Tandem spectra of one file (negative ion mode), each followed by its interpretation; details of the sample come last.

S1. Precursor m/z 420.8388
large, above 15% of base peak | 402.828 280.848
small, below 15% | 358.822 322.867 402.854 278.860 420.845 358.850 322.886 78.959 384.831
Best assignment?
Reads as inorganic or metal-containing ion. RT 6.9 min. Energy setting: 30.

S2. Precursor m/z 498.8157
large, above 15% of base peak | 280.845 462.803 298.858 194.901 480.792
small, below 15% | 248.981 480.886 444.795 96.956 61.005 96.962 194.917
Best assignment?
Reads as inorganic or metal-containing ion. This scan alone may not settle the call. RT 6.9 min. Energy setting: 30.

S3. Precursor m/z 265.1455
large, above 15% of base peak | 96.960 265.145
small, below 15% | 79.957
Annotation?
Likely Dodecyl sulfate, CCCCCCCCCCCCOS(=O)(=O)O or a close isomer (C12H26O4S, [M-H]-). Likely class: Organic sulfuric acids and derivatives. RT 6.9 min. Energy setting: 30.
Structure candidates for C12H26O4S [M-H]-, most likely first: Dodecyl sulfate, CCCCCCCCCCCCOS(=O)(=O)O, p=46%; something else, p=54%
Peak formulas, by exact mass: 96.960 = HO4S-; 265.145 = C12H25O4S- precursor

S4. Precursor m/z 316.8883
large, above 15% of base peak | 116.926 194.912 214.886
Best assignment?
Reads as inorganic or metal-containing ion. This scan alone may not settle the call. RT 6.9 min. Energy setting: 30.

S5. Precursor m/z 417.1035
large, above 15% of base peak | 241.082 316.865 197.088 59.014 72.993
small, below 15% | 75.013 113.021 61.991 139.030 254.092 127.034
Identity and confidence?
Fragments with one fitting formula: 72.993 C2HO3-, 59.014 C2H3O2-. Formula candidates: C18H17N4O8- (75% of fragment height). RT 7.0 min. Energy setting: 30.

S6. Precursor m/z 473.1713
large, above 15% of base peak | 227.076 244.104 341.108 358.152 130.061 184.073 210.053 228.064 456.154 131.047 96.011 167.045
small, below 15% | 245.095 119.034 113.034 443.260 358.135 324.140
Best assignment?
Ion C16H25N8O9-, likely [M-H]- of C16H26N8O9; structure open. This scan alone may not settle the call. RT 7.0 min. Energy setting: 30.
Structure candidates for C16H26N8O9 [M-H]-, most likely first: NCC(=O)NCC(=O)NC(CC(N)=O)C(=O)NC(CC(N)=O)C(=O)NC(CC(N)=O)C(=O)O, p=7%; NC(=O)CC(N)C(=O)NC(CC(N)=O)C(=O)NC(CC(N)=O)C(=O)NC(CC(N)=O)C(=O)O (in silico), p=5%; NC(=O)CC(N)C(=O)NCC(=O)NCC(=O)NC(CC(N)=O)C(=O)NC(CC(N)=O)C(=O)O, p=5%; NCC(=O)NCC(=O)NCC(=O)NCC(=O)NCC(=O)NCC(=O)NCC(=O)NCC(=O)O, p=4%; NCC(=O)NCC(=O)NCC(=O)NCC(=O)NC(CC(N)=O)C(=O)NC(CC(N)=O)C(=O)O, p=3%; something else, p=76%
Peak formulas, by exact mass: 96.011 = C4H2NO2-; 119.034 = C4H7O4-; 131.047 = C4H7N2O3-; 167.045 = C7H7N2O3-; 184.073 = C7H10N3O3-

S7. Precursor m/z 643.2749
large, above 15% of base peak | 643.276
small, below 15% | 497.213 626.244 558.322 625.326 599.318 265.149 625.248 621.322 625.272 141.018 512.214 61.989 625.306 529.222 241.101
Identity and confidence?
Neutral losses: NH3 to 626.244, C6H10O4 to 497.213. RT 7.0 min. Energy setting: 30.

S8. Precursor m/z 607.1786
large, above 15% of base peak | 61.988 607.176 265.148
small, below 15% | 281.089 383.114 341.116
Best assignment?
Formula candidates: C27H31N2O14- (100% of fragment height). RT 7.0 min. Energy setting: 30.

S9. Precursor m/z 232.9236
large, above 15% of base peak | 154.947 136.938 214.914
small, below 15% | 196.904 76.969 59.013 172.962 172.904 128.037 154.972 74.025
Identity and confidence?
Reads as inorganic or metal-containing ion. The spectrum may be mixed. RT 7.0 min. Energy setting: 30.

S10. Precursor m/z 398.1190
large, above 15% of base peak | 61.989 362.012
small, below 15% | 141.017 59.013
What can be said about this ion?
Best ion formula, uncertain: C21H20NO7-. This scan alone may not settle the call. RT 7.0 min. Energy setting: 30.
Peak formulas, by exact mass: 141.017 = C6H5O4-

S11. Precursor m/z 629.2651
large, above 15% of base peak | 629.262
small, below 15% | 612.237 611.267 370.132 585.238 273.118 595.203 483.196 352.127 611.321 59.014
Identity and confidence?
Neutral losses: NH3 to 612.237. Fragments with one fitting formula: 59.014 C2H3O2-. RT 7.0 min. Energy setting: 30.

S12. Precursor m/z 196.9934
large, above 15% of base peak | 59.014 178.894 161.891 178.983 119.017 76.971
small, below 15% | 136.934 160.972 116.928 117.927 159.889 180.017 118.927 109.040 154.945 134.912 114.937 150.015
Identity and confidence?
Reads as inorganic or metal-containing ion. The spectrum may be mixed. RT 7.1 min. Energy setting: 30.

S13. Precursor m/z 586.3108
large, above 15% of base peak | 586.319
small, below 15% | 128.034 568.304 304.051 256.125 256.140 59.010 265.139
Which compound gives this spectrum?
Neutral losses: H2O to 568.304. Formula candidates: C29H49NO9P- (90% of fragment height); C31H44N3O8- (90% of fragment height). If right, neutral C29H50NO9P, [M-H]-. Assuming C29H49NO9P-: peaks explained: 568.304 C29H47NO8P-, 128.034 C5H6NO3-. RT 7.1 min. Energy setting: 30.

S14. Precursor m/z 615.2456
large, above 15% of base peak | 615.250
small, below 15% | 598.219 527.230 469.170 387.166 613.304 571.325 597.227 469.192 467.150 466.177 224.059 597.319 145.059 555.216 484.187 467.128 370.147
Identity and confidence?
Neutral losses: NH3 to 598.219, C6H10O4 to 469.192. RT 7.1 min. Energy setting: 30.

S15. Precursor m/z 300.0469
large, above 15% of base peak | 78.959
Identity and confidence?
Ion C8H15NO9P-, likely [M-H]- of C8H16NO9P; structure open. This scan alone may not settle the call. RT 7.1 min. Energy setting: 30.
Structure candidates for C8H16NO9P [M-H]-, most likely first: N-Acetyl-glucosamine 1-phosphate, CC(=O)NC1C(OP(=O)(O)O)OC(CO)C(O)C1O, p=26%; N-Acetyl-D-Glucosamine 6-Phosphate, CC(=O)NC1C(O)OC(COP(=O)(O)O)C(O)C1O, p=4%; something else, p=70%
Peak formulas, by exact mass: 78.959 = O3P-

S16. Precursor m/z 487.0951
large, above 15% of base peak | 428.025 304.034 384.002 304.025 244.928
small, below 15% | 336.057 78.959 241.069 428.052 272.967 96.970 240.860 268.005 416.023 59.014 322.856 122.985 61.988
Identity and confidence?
Tentatively Citicoline, C[N+](C)(C)CCOP(=O)(O)OP(=O)([O-])OCC1OC(n2ccc(N)nc2=O)C(O)C1O or a related isomer (C14H26N4O11P2, [M-H]-). Likely class: Pyrimidine nucleotides. RT 7.1 min. Energy setting: 30.
Structure candidates for C14H26N4O11P2 [M-H]-, most likely first: Citicoline, C[N+](C)(C)CCOP(=O)(O)OP(=O)([O-])OCC1OC(n2ccc(N)nc2=O)C(O)C1O, p=44%; something else, p=56%
Peak formulas, by exact mass: 59.014 = C2H3O2-; 78.959 = O3P-; 96.970 = H2O4P-; 416.023 = C10H16N3O11P2- (C4H9N lost); 428.025 = C11H16N3O11P2- (C3H9N lost); 428.052 = C13H20NO11P2- (CH5N3 lost)

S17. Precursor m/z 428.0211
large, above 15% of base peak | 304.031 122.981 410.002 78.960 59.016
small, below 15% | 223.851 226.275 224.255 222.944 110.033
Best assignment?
Best ion formula, uncertain: C11H16N3O11P2-. May be an in-source fragment. RT 7.1 min. Energy setting: 30.

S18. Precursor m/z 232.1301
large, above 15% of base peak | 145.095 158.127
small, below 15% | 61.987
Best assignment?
Best ion formula, uncertain: C9H18N3O4-. This scan alone may not settle the call. Some main peaks are unassigned, so the spectrum may be mixed. RT 7.2 min. Energy setting: 30.

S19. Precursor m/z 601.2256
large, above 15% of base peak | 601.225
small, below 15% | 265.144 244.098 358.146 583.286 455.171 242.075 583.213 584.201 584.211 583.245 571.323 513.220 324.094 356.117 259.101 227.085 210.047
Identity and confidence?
Neutral losses: NH3 to 584.201, H2O to 583.213, C6H10O4 to 455.171. Formula candidates: C26H37N2O14- (79% of fragment height); C32H33N4O8- (79% of fragment height). RT 7.2 min. Energy setting: 30.

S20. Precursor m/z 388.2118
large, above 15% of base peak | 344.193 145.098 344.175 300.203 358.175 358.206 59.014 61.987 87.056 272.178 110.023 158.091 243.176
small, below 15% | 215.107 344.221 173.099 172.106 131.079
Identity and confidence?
Best ion formula, uncertain: C22H30NO5-. Some main peaks are unassigned, so the spectrum may be mixed. RT 7.2 min. Energy setting: 30.

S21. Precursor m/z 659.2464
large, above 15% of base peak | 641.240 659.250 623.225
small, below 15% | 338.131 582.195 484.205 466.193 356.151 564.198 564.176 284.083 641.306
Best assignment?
Ion C26H39N6O14-, likely [M-H]- of C26H40N6O14; structure open. RT 7.3 min. Energy setting: 30.
Peak formulas, by exact mass: 623.225 = C26H35N6O12- (2 H2O lost); 641.240 = C26H37N6O13- (H2O lost); 659.250 = C26H39N6O14- precursor

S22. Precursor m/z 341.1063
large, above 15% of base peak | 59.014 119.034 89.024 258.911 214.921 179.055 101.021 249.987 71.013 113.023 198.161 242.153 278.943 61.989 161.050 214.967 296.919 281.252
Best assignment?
The ion is C12H21O11-. Some main peaks are unassigned, so the spectrum may be mixed. RT 7.3 min. Energy setting: 30.

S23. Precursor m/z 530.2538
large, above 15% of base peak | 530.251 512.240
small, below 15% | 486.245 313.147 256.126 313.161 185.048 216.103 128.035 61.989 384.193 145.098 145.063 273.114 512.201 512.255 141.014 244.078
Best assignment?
Neutral losses: H2O to 512.240, C6H10O4 to 384.193. Formula candidates: C24H40N3O8S- (90% of fragment height). RT 7.4 min. Energy setting: 30.

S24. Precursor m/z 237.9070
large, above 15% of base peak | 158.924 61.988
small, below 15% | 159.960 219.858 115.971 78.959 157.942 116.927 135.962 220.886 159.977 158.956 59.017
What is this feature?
Reads as inorganic or metal-containing ion. RT 7.4 min. Energy setting: 30.

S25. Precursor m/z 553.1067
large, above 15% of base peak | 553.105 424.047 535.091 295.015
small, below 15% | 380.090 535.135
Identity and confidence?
Formula candidates: C19H26N2O15P- (88% of fragment height). RT 7.9 min. Energy setting: 30.

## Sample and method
Mass spectrometer: ABI Sciex 6600 TripleTOF
Preparation in this study: Frozen holobiont ground, extracted with methanol/acetonitrile/water (2:2:1), dried, reconstituted in acetonitrile/water; HILIC (BEH Amide) LC-MS/MS on TripleTOF 6600, IDA, positive and negative modes.
Study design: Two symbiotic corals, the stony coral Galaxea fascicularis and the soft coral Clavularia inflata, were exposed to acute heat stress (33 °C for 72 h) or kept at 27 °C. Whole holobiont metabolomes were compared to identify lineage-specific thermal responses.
Method: HILIC, negative mode
Run type: pooled QC
Sample: sample source: holobiont; material: Holobiont
Study: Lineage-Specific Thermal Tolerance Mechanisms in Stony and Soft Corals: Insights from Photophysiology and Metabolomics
